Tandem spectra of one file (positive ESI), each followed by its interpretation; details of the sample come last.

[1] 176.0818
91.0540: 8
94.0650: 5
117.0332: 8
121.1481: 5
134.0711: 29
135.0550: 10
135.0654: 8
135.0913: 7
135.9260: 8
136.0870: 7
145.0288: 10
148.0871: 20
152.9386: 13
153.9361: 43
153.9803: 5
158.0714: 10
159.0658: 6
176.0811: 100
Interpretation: Ion formula C9H10N3O+; adduct and structure open. Elutes at 638 s.

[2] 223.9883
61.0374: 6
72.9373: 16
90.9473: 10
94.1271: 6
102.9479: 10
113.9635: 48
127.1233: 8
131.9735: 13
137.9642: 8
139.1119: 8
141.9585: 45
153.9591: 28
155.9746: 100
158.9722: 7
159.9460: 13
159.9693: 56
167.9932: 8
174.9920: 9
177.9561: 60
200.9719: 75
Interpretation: Likely inorganic or metal-containing ion. Estimated probability 0.80. Elutes at 639 s.

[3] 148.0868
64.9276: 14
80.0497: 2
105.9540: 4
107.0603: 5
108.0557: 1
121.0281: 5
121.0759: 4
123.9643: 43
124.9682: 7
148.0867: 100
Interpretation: C8H10N3+; most likely C8H9N3 as [M+H]+. No structure assigned. Elutes at 639 s.

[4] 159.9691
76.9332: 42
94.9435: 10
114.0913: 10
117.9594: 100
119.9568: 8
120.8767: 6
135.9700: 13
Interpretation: Likely inorganic or metal-containing ion. Estimated probability 0.80. Elutes at 641 s.

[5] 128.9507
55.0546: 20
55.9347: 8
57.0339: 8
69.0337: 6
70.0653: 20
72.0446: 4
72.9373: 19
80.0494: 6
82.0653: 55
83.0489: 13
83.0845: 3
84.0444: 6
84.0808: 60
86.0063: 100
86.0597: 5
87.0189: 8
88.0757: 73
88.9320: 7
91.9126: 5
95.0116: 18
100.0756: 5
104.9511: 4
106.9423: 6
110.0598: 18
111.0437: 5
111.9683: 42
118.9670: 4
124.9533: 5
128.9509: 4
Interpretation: No annotation. Elutes at 643 s.

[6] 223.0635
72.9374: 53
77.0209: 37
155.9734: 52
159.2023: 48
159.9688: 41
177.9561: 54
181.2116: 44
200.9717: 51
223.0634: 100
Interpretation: Likely inorganic or metal-containing ion. A better scan would help confirm this. Estimated probability 0.78. Elutes at 646 s.

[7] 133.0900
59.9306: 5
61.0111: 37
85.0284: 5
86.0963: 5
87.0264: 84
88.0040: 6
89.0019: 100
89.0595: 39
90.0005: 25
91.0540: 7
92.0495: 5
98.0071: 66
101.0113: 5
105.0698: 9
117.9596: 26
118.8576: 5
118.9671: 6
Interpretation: Low-mass fragments fit 105.0698 C8H9+, 91.0540 C7H7+, 86.0963 C5H12N+. Elutes at 646 s.

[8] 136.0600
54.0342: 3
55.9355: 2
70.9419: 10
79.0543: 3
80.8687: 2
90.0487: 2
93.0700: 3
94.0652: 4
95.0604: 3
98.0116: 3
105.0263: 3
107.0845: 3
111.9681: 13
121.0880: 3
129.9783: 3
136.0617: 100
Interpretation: No confident match or formula. Elutes at 649 s.

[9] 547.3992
57.0703: 39 (C4H9+)
71.0860: 49 (C5H11+)
71.9556: 7
75.0232: 7
113.1324: 10 (C8H17+)
145.9712: 7
193.0131: 100 (C9H5O5+)
259.2752: 9
297.8016: 8
305.1379: 88 (C17H21O5+)
541.2518: 8
Interpretation: C33H55O6+; most likely C33H54O6 as [M+H]+. No structure assigned. Likely class: Benzene and substituted derivatives. Estimated probability 0.99. Elutes at 701 s.
Chance of each structure for C33H54O6 [M+H]+: Tris(2-ethylhexyl)trimellitate, CCCCC(CC)COC(=O)c1ccc(C(=O)OCC(CC)CCCC)c(C(=O)OCC(CC)CCCC)c1, p=30%; tris(6-methylheptyl) benzene-1,2,4-tricarboxylate, CC(C)CCCCCOC(=O)c1ccc(C(=O)OCCCCCC(C)C)c(C(=O)OCCCCCC(C)C)c1, p=12%; trioctyl benzene-1,2,4-tricarboxylate, CCCCCCCCOC(=O)c1ccc(C(=O)OCCCCCCCC)c(C(=O)OCCCCCCCC)c1, p=11%; tris(2-ethylhexyl) benzene-1,2,3-tricarboxylate, CCCCC(CC)COC(=O)c1cccc(C(=O)OCC(CC)CCCC)c1C(=O)OCC(CC)CCCC, p=4%; tris(6-methylheptyl) benzene-1,2,3-tricarboxylate, CC(C)CCCCCOC(=O)c1cccc(C(=O)OCCCCCC(C)C)c1C(=O)OCCCCCC(C)C, p=4%; none of these, p=39%

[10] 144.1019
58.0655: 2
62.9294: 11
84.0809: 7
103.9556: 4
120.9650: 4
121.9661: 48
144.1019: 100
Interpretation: Best ion formula, uncertain: C7H14NO2+. Elutes at 706 s.

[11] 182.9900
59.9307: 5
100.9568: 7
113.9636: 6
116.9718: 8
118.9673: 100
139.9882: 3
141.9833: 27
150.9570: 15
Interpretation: Likely inorganic or metal-containing ion. Estimated probability 0.80. Elutes at 722 s.

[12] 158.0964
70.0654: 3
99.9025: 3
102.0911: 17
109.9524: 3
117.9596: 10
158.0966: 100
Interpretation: Best ion formula, uncertain: C11H12N+. Elutes at 732 s.

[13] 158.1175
74.0536: 3
98.0961: 3 (C6H12N+ (C2H4O2 lost))
102.0910: 14 (C5H12NO+ (C3H4O lost))
112.1120: 6 (C7H14N+ (CH2O2 lost))
115.9633: 3
116.0704: 6 (C5H10NO2+ (C3H6 lost))
117.9594: 6
152.1042: 3
158.1173: 100 (precursor)
Interpretation: Best ion formula, uncertain: C8H16NO2+. Estimated probability 0.61. Elutes at 742 s.

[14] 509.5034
54.9564: 5
60.0508: 5
60.0734: 7
79.0932: 7
226.2159: 16 (C14H28NO+)
253.2635: 14 (C16H33N2+)
254.2475: 100 (C16H32NO+)
271.2754: 15 (C16H35N2O+)
272.9730: 6
281.2959: 30 (C18H37N2+)
282.2788: 83 (C18H36NO+)
299.3044: 10 (C18H39N2O+)
339.7367: 7
Interpretation: Tentatively N-[2-(tetradecanoylamino)ethyl]hexadecanamide, CCCCCCCCCCCCCCCC(=O)NCCNC(=O)CCCCCCCCCCCCC or a related isomer (C32H64N2O2, [M+H]+). Estimated probability 0.51. Elutes at 742 s.
Chance of each structure for C32H64N2O2 [M+H]+: N-[2-(tetradecanoylamino)ethyl]hexadecanamide, CCCCCCCCCCCCCCCC(=O)NCCNC(=O)CCCCCCCCCCCCC, p=30%; none of these, p=70%

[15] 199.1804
56.9990: 4
74.0967: 100 (C4H12N+)
77.0189: 4
100.0759: 32 (C5H10NO+ (C6H13N lost))
115.9641: 41
117.9603: 6
133.9748: 8
135.9704: 6
158.1548: 27 (C9H20NO+ (C2H3N lost))
199.1811: 29 (precursor)
Interpretation: Best ion formula, uncertain: C11H23N2O+. Another ion of the same compound would help confirm this. Estimated probability 0.70. Elutes at 764 s.

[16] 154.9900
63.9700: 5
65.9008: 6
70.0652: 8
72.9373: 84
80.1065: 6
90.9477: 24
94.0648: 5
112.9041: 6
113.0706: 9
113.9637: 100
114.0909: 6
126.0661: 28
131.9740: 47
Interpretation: Likely inorganic or metal-containing ion. Estimated probability 0.80. Elutes at 773 s.

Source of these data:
Acquired on: Q Exactive
Sample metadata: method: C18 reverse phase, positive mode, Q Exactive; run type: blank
Dataset: ONR Primary - Stool
